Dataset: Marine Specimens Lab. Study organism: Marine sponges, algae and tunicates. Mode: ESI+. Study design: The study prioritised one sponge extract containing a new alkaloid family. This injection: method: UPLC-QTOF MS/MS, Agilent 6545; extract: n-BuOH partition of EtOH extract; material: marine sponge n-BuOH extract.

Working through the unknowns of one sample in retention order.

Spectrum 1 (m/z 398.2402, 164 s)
strong (>30%): 398.2378 [C21H33N3NaO3+ (precursor)]
medium (5-30%): 58.0651 [C3H8N+] 95.0836
weak (<5%): 81.0687 107.0489 [C7H7O+] 123.0770 159.0359 161.1292 171.1179 [C13H15+] 185.8223 279.1311 313.1768 382.2144 383.2080
Annotation?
[M+Na]+ of C21H33N3O3; best candidate, uncertain: CC(C)(C)C(=O)Nc1cc(NC(=O)C(C)(C)C)cc(NC(=O)C(C)(C)C)c1. This ion alone may not settle the call.

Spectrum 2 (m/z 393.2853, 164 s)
strong (>30%): 57.0694 [C4H9+]
medium (5-30%): 209.1281 [C11H17N2O2+] 218.1287 [C12H16N3O+] 275.1790 292.2039 [C16H26N3O2+] 293.1849 [C16H25N2O3+] 293.2039 302.1874 376.2560 [C21H34N3O3+ (loss of NH3)]
weak (<5%): 126.0552 [C6H8NO2+] 159.0747 210.1259 [C15H16N+] 303.1906 377.2551 [C20H33N4O3+ (loss of CH4)]
What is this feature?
[M+NH4]+ of C21H33N3O3; best candidate, uncertain: CC(C)(C)C(=O)Nc1cc(NC(=O)C(C)(C)C)cc(NC(=O)C(C)(C)C)c1.
Structure candidates for C21H33N3O3 [M+NH4]+, most likely first: CC(C)(C)C(=O)Nc1cc(NC(=O)C(C)(C)C)cc(NC(=O)C(C)(C)C)c1, p=0.69 | CC(C)(C)C(=O)Nc1cccc(NC(=O)C(C)(C)C)c1NC(=O)C(C)(C)C, p=0.04 | other, p=0.27

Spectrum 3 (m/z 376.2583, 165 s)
strong (>30%): 57.0700 [C4H9+]
medium (5-30%): 125.0736 208.1428 [C11H18N3O+] 209.1282 [C11H17N2O2+] 218.1305 275.1739 [C16H23N2O2+] 292.1974
weak (<5%): 93.0692 126.0547 [C6H8NO2+] 200.0894 210.1115 [C11H16NO3+] 219.1132 293.1876 302.1792
Which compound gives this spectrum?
[M+H]+ of C21H33N3O3; best candidate, uncertain: CC(C)(C)C(=O)Nc1cc(NC(=O)C(C)(C)C)cc(NC(=O)C(C)(C)C)c1.
Structure candidates for C21H33N3O3 [M+H]+, most likely first: CC(C)(C)C(=O)Nc1cc(NC(=O)C(C)(C)C)cc(NC(=O)C(C)(C)C)c1, p=0.62 | CC(C)CC(=O)Nc1cc(NC(=O)C(C)(C)C)cc(NC(=O)C(C)(C)C)c1, p=0.07 | CC(C)(C)C(=O)Nc1cccc(NC(=O)C(C)(C)C)c1NC(=O)C(C)(C)C, p=0.03 | CC(C)(C)C(=O)Nc1ccc(NC(=O)C(C)(C)C)c(NC(=O)C(C)(C)C)c1, p=0.03 | other, p=0.25

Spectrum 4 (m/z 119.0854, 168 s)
strong (>30%): 51.0235 [C4H3+ (loss of C5H8)] 65.0391 [C5H5+ (loss of C4H6)] 77.0401 78.0465 91.0547 [C7H7+ (loss of C2H4)]
medium (5-30%): 52.0301 53.0401 58.0659 63.0225 [C5H3+ (loss of C4H8)] 66.0416 67.0302 89.0375 [C7H5+ (loss of C2H6)] 103.0538 [C8H7+ (loss of CH4)] 104.0585
What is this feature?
The ion is C9H11+.

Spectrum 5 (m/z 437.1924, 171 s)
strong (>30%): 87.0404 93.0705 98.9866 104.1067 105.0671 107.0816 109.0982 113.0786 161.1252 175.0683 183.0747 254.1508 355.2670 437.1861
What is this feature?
Small ions: 104.1067 C5H14NO+, 93.0705 C7H9+.

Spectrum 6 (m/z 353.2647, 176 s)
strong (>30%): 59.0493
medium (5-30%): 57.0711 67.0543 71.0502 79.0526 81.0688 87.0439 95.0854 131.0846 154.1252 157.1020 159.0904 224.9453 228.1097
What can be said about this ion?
Small ions: 95.0854 C7H11+, 87.0439 C4H7O2+, 71.0502 C4H7O+, 67.0543 C5H7+, 59.0493 C3H7O+, 57.0711 C4H9+.

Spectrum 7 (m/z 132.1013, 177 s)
strong (>30%): 58.0650 [C3H8N+ (loss of C3H6O2)]
medium (5-30%): 59.0688 65.0359 77.0379
weak (<5%): 51.0230 [C4H3+ (loss of C2H11NO2)] 52.0276 54.9486 60.0799 64.9264 75.0247 79.0420 91.0527 94.0417 115.0523
Best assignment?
The ion is C6H14NO2+. A better scan would help confirm this.
Structure candidates, most likely first: (3-hydroxy-2-oxopropyl)-trimethylazanium, C[N+](C)(C)CC(=O)CO as [M]+, p=0.04 | Alanine betaine, CC(C(=O)[O-])[N+](C)(C)C as [M]+, p=0.04 | (2-methoxy-2-oxoethyl)-trimethylazanium, COC(=O)C[N+](C)(C)C as [M]+, p=0.03 | other, p=0.89

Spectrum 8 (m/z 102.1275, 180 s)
strong (>30%): 51.0233 58.0656 [C3H8N+ (loss of C3H8)]
medium (5-30%): 51.2677
Which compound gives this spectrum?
Likely Triethylamine, CCN(CC)CC (C6H15N, [M+H]+). Class: Organonitrogen compounds.
Structure candidates for C6H15N [M+H]+, most likely first: Triethylamine, CCN(CC)CC, p=0.76 | other, p=0.24

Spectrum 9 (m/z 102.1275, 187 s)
strong (>30%): 58.0657 [C3H8N+ (loss of C3H8)]
medium (5-30%): 50.0134 51.0209 59.0722 74.0976 [C4H12N+ (loss of C2H4)] 74.9231 77.0383
weak (<5%): 58.9267 72.0827
Identity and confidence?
C6H16N+; most likely C6H15N as [M+H]+. No structure assigned. Class: Organonitrogen compounds. A better scan would help confirm this.
Structure candidates for C6H15N [M+H]+, most likely first: Triethylamine, CCN(CC)CC, p=0.35 | Dipropylamine, CCCNCCC, p=0.09 | 1,3-Dimethylbutylamine, CC(C)CC(C)N, p=0.08 | N,N-dimethylbutylamine, CCCCN(C)C, p=0.07 | other, p=0.41

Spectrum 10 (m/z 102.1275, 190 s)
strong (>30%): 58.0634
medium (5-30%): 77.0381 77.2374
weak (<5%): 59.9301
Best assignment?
The ion is C6H16N+. A better scan would help confirm this. Much of the strong signal is not assigned to this ion.

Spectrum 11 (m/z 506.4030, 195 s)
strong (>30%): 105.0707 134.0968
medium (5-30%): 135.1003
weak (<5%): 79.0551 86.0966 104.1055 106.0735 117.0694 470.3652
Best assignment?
Small ions: 134.0968 C9H12N+, 105.0707 C8H9+. Formula candidates: C27H56NO7+ (82% of fragment height).

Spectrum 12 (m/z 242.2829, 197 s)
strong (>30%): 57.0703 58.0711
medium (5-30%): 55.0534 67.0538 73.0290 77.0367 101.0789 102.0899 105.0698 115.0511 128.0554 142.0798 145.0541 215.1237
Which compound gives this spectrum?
The ion is C16H36N+. Much of the strong signal is not assigned to this ion.

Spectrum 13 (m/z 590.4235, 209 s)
strong (>30%): 57.0696 [C4H9+] 71.0853 [C5H11+] 85.0994 89.0593
medium (5-30%): 67.0513 87.0431 [C4H7O2+] 90.0597 121.0651 [C8H9O+] 133.0846 147.0823 165.0889 191.1391 247.2042 [C17H27O+] 291.2264
What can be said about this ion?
[M+NH4]+ of C31H56O9; a weak lead is CCCCCCCCCc1ccc(OCCOCCOCCOCCOCCOCCOCCOCCO)cc1 or something close to it. Class: Phenol ethers.
Structure candidates for C31H56O9 [M+NH4]+, most likely first: CCCCCCCCCc1ccc(OCCOCCOCCOCCOCCOCCOCCOCCO)cc1, p=0.42 | CCCCCCC(C)(C)c1ccc(OCCOCCOCCOCCOCCOCCOCCOCCO)cc1, p=0.07 | CCC(C)CCC(CC)c1ccc(OCCOCCOCCOCCOCCOCCOCCOCCO)cc1, p=0.03 | other, p=0.48

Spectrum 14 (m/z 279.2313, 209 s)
strong (>30%): 55.0196 55.0553 [C4H7+] 67.0555 [C5H7+] 69.0718 79.0545 [C6H7+] 81.0709 [C6H9+]
medium (5-30%): 56.0588 57.0345 [C3H5O+] 57.0709 [C4H9+] 65.0403 82.0747 91.0561 93.0726 95.0872
Best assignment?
The ion is C18H31O2+. Class: Fatty Acyls. A better scan would help confirm this.

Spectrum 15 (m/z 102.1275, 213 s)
strong (>30%): 51.0229 58.0647 [C3H8N+ (loss of C3H8)]
What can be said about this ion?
C6H16N+; most likely C6H15N as [M+H]+. No structure assigned. Class: Organonitrogen compounds.
Structure candidates for C6H15N [M+H]+, most likely first: Triethylamine, CCN(CC)CC, p=0.38 | 1,3-Dimethylbutylamine, CC(C)CC(C)N, p=0.10 | Dipropylamine, CCCNCCC, p=0.08 | N,N-dimethylbutylamine, CCCCN(C)C, p=0.06 | other, p=0.38

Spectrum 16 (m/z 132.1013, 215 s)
strong (>30%): 58.0653 [C3H8N+ (loss of C3H6O2)]
medium (5-30%): 55.0187 [C3H3O+ (loss of C3H11NO)] 59.0675 60.0809 [C3H10N+ (loss of C3H4O2)] 77.0368
weak (<5%): 51.0227 [C4H3+ (loss of C2H11NO2)] 53.0376 54.0322 66.0401 71.0304 80.0505 91.0563 93.0435 119.9936
What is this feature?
C6H14NO2+; most likely C6H13NO2 as [M+H]+. No structure assigned.
Structure candidates, most likely first: Alanine betaine, CC(C(=O)[O-])[N+](C)(C)C as [M+H]+, p=0.32 | (2-methoxy-2-oxoethyl)-trimethylazanium, COC(=O)C[N+](C)(C)C as [M]+, p=0.07 | Beta-alanine betaine, C[N+](C)(C)CCC(=O)[O-] as [M+H]+, p=0.04 | (3-hydroxy-2-oxopropyl)-trimethylazanium, C[N+](C)(C)CC(=O)CO as [M]+, p=0.04 | other, p=0.53

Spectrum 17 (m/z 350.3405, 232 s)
strong (>30%): 55.0550 [C4H7+] 67.0546 [C5H7+] 69.0700 [C5H9+] 71.0854 [C5H11+]
medium (5-30%): 57.0693 [C4H9+] 68.0574 79.0546 [C6H7+] 81.0723 88.1116 [C5H14N+] 89.1175 95.0847 [C7H11+] 142.0305 142.1205 265.2111
Annotation?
[M+H]+ of C23H43NO; probably amylamine-C18:2, CCCCCC=CCC=CCCCCCCCC(=O)NCCCCC or a near isomer.

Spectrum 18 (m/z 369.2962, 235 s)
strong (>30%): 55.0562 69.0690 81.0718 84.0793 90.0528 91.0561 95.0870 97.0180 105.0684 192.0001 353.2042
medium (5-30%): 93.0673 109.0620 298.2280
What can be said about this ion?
Small ions: 84.0793 C5H10N+, 69.0690 C5H9+.

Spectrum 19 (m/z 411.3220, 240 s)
strong (>30%): 55.0545 [C4H7+] 57.0689 [C4H9+] 67.0538 [C5H7+] 69.0697 [C5H9+] 71.0858 [C5H11+] 81.0704 [C6H9+] 95.0861 [C7H11+] 105.0683 [C8H9+] 107.0858 [C8H11+] 109.1027 119.0858 [C9H11+] 133.1009 [C10H13+] 145.1003 [C11H13+] 159.1186
Identity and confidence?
Ion formula probably C28H43O2+. A better scan would help confirm this.
Structure candidates, most likely first: CC(C)C(C)C=CC(C)C1CCC2C3=C(CCC21C)C1(C)CCC(O)CC1=CC3=O as [M+H]+, p=0.24 | Ergosterol peroxide, CC(C)C(C)C=CC(C)C1CCC2C1(C)CCC1C23C=CC2(CC(O)CCC12C)OO3 as [M+H-H2O]+, p=0.03 | other, p=0.73

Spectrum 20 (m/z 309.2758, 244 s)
strong (>30%): 55.0544 [C4H7+] 69.0700 [C5H9+] 81.0703 [C6H9+] 95.0866 [C7H11+]
medium (5-30%): 57.0693 [C4H9+] 67.0561 70.0725 71.0863 [C5H11+] 73.0642 [C4H9O+] 83.0856 [C6H11+] 91.0539 [C7H7+] 93.0707 [C7H9+] 111.0804 [C7H11O+] 119.0856 [C9H11+]
Identity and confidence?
Ion formula probably C20H37O2+. A better scan would help confirm this.

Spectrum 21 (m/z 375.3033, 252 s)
strong (>30%): 55.0537 [C4H7+] 57.0694 [C4H9+] 67.0548 [C5H7+] 69.0701 [C5H9+] 81.0687 [C6H9+] 142.0778 157.0991 181.0987 182.1064 194.1126 195.1157 [C15H15+] 209.1321 [C16H17+] 223.1488 [C17H19+] 235.1506
What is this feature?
The ion is C28H39+. A better scan would help confirm this.

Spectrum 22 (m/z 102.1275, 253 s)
strong (>30%): 58.0663 [C3H8N+ (loss of C3H8)] 74.9200
medium (5-30%): 51.0211
Which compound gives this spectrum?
C6H16N+; most likely C6H15N as [M+H]+. No structure assigned. Class: Organonitrogen compounds.
Structure candidates for C6H15N [M+H]+, most likely first: Triethylamine, CCN(CC)CC, p=0.38 | 1,3-Dimethylbutylamine, CC(C)CC(C)N, p=0.11 | Dipropylamine, CCCNCCC, p=0.10 | N,N-dimethylbutylamine, CCCCN(C)C, p=0.06 | other, p=0.35

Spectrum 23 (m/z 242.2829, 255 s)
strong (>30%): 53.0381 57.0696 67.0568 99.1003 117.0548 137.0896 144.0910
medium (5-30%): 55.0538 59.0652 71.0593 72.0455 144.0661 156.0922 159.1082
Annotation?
Ion formula probably C16H36N+. Much of the strong signal is not assigned to this ion.

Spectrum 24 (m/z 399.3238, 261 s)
strong (>30%): 55.0538 [C4H7+] 69.0702 [C5H9+] 81.0697 [C6H9+]
medium (5-30%): 93.0710 [C7H9+] 95.0848 [C7H11+] 105.0701 [C8H9+] 109.1014 [C8H13+] 119.0839 [C9H11+] 121.0997 [C9H13+] 143.0833 147.1178 [C11H15+] 159.1163 [C12H15+] 197.1360 225.1591
Annotation?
C27H43O2+; most likely C27H42O2 as [M+H]+. No structure assigned.

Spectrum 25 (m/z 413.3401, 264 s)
strong (>30%): 55.0547 [C4H7+] 69.0696 [C5H9+] 81.0692 [C6H9+] 93.0696 [C7H9+] 95.0832 105.0684 [C8H9+] 107.0857 [C8H11+] 119.0826 121.0987 133.1000 [C10H13+] 145.0985 147.1163 [C11H15+] 157.1001 [C12H13+] 171.1167 [C13H15+]
Best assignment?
C28H45O2+; most likely C28H44O2 as [M+H]+. No structure assigned.
Structure candidates for C28H44O2 [M+H]+, most likely first: 1alpha-hydroxyvitamin D2, C=C1C(=CC=C2CCCC3(C)C2CCC3C(C)C=CC(C)C(C)C)CC(O)CC1O, p=0.49 | other, p=0.51

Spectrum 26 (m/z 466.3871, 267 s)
strong (>30%): 57.0698 [C4H9+] 67.0535 [C5H7+] 69.0697 [C5H9+] 73.0269 [C3H5O2+] 89.0585 93.0689 [C7H9+] 105.0697 [C8H9+] 114.1273 198.1480 [C11H20NO2+]
medium (5-30%): 59.0475 79.0540 [C6H7+] 83.0842 [C6H11+] 85.1020 [C6H13+] 106.0742
Which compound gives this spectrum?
Ion formula probably C28H52NO4+.

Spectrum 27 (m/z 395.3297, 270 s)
strong (>30%): 69.0706 [C5H9+] 105.0688 [C8H9+]
medium (5-30%): 55.0548 [C4H7+] 57.0723 81.0698 [C6H9+] 93.0709 [C7H9+] 95.0843 [C7H11+] 107.0465 107.0874 131.0863 [C10H11+] 145.1008 [C11H13+] 147.1162 [C11H15+] 159.1154 [C12H15+] 185.1302
What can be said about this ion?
C28H43O+; most likely C28H42O as [M+H]+. No structure assigned. A better scan would help confirm this.
Structure candidates, most likely first: CC(C)C(C)C=CC(C)C1CC=C2C3=C(CCC21C)C1(C)CCC(O)CC1=CC3 as [M+H]+, p=0.26 | Cc1c2c(cc3c1CCC1(C)C3CCC1C(C)C=CC(C)C(C)C)CC(O)CC2 as [M+H]+, p=0.07 | Cerevisterol, CC(C)C(C)C=CC(C)C1CCC2C3=CC(O)C4(O)CC(O)CCC4(C)C3CCC21C as [M+H-2H2O]+, p=0.04 | other, p=0.63

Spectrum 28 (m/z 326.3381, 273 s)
strong (>30%): 57.0706 [C4H9+] 71.0851 [C5H11+] 74.0585 [C3H8NO+] 79.0535 [C6H7+] 88.0759 [C4H10NO+] 89.0598 256.2628 [C16H34NO+ (loss of C5H10)]
medium (5-30%): 70.0641 [C4H8N+] 73.0301 102.0905 [C5H12NO+] 103.0515 188.1104 189.0469 214.1343
Identity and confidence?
Ion formula probably C21H44NO+.

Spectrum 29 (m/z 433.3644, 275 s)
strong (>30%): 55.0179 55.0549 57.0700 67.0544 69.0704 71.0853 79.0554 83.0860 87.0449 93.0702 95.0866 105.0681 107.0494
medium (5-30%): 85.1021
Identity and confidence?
Formula candidates: C28H49O3+ (92% of fragment height). Under C28H49O3+: peaks explained: 107.0494 C7H7O+, 95.0866 C7H11+, 93.0702 C7H9+, 87.0449 C4H7O2+, 85.1021 C6H13+, 83.0860 C6H11+, 79.0554 C6H7+, 71.0853 C5H11+, 69.0704 C5H9+, 67.0544 C5H7+, 57.0700 C4H9+, 55.0549 C4H7+, 55.0179 C3H3O+. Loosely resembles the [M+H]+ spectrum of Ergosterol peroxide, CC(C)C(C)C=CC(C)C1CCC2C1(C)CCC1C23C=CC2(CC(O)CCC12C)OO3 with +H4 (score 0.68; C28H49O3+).
